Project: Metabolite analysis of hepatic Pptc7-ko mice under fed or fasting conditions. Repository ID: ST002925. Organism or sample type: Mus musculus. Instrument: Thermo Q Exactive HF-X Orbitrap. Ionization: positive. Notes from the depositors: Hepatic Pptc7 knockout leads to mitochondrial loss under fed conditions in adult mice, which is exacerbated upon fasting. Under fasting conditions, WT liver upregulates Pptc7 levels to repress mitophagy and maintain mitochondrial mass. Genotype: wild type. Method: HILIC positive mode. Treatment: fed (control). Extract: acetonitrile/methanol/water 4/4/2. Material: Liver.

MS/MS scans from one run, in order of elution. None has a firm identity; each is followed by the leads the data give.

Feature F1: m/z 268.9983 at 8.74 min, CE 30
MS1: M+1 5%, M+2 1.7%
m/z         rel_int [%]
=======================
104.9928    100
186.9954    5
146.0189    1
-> Probably not a sample metabolite as such: salt cluster ion, C6H9O6Na4+. A better scan would help confirm this. Confidence 0.95.

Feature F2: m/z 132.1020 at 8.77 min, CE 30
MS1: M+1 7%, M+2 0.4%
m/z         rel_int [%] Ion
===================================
132.1022    100         C6H14NO2+ (precursor)
58.0659     44          C3H8N+ (C3H6O2 lost)
104.0711    6           C4H10NO2+ (C2H4 lost)
73.0894     4
86.0971     3           C5H12N+ (CH2O2 lost)
72.0815     1
83.9503     1
-> C6H14NO2+; most likely C6H13NO2 as [M+H]+. No structure assigned. Likely class: Carboxylic acids and derivatives. Confidence 0.76.
Possible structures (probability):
- carboxymethyl-ethyl-dimethylazanium, CC[N+](C)(C)CC(=O)O as [M]+, p=0.07
- N,N-Diethylglycine, CCN(CC)CC(=O)O as [M+H]+, p=0.06
- other, p=0.87

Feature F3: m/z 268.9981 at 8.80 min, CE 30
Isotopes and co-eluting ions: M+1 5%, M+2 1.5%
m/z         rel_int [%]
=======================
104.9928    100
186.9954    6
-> Probably not a sample metabolite as such: salt cluster ion, C6H9O6Na4+. Confidence 0.97.

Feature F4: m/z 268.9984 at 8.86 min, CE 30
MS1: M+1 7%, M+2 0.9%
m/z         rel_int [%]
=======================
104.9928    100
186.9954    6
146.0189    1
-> Probably not a sample metabolite as such: salt cluster ion, C6H9O6Na4+. A better scan would help confirm this. Confidence 0.95.

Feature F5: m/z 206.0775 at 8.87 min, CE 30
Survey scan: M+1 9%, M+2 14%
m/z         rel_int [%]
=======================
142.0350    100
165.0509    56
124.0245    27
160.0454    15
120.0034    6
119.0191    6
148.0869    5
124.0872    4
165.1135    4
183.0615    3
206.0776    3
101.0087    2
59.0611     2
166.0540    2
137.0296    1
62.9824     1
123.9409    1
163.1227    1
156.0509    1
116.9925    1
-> Probably not a sample metabolite as such: magnesium adduct ion, MgC8H12N3O2+. Confidence 0.76.

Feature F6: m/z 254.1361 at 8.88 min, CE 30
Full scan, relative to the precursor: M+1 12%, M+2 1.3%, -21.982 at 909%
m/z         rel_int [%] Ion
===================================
195.0629    100         C8H12NaO4+ (C3H9N lost)
107.0107    16          C4H4NaO2+ (C7H17NO2 lost)
254.1364    5           C11H21NNaO4+ (precursor)
236.0887    3
100.1123    2
125.0209    2
144.1016    2
128.9534    1
230.8146    1
68.0998     1
125.9806    1
165.8129    1
249.7729    1
130.0827    1
-> C11H21NNaO4+; most likely C11H21NO4 as [M+Na]+. No structure assigned. Confidence 0.79.

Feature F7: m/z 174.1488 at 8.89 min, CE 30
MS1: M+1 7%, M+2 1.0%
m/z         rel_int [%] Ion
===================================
174.1490    100         C9H20NO2+ (precursor)
130.1228    1           C7H16NO+ (C2H4O lost)
85.0290     1           C4H5O2+ (C5H15N lost)
86.0323     1
-> C9H20NO2+; most likely C9H19NO2 as [M+H]+. No structure assigned. Confidence 0.80.

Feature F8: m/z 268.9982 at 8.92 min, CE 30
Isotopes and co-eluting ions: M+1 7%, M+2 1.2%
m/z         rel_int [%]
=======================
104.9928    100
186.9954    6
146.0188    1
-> Probably not a sample metabolite as such: salt cluster ion, C6H9O6Na4+. A better scan would help confirm this. Confidence 0.95.
